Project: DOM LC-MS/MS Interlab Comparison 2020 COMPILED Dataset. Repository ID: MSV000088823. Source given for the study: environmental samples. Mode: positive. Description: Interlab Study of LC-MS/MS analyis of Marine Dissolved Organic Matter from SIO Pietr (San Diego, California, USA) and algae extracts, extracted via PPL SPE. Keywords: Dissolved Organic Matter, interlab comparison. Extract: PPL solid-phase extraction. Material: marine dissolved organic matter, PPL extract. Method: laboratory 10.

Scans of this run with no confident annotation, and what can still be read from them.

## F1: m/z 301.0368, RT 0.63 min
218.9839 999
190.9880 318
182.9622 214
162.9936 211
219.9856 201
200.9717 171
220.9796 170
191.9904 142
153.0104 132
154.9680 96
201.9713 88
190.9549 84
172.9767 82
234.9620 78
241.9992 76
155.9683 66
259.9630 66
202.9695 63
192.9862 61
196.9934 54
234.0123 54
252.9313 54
Reads as inorganic or metal-containing ion. Estimated probability 0.80.

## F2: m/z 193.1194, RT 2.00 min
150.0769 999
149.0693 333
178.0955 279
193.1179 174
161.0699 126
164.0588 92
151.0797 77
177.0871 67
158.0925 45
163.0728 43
C8H13N6+; most likely C8H12N6 as [M+H]+. No structure assigned. Estimated probability 0.78.
Peak assignments: 149.0693 C6H7N5+• | 150.0769 C6H8N5+ (loss of C2H5N) | 161.0699 C7H7N5+• | 163.0728 C6H7N6+ (loss of C2H6) | 178.0955 C7H10N6+• | 193.1179 C8H13N6+ (precursor)

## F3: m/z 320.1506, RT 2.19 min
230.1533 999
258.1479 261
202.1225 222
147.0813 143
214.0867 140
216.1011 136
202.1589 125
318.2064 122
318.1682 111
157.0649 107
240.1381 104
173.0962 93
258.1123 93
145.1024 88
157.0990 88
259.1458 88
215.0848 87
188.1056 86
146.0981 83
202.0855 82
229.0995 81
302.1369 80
Formula: undetermined. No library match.
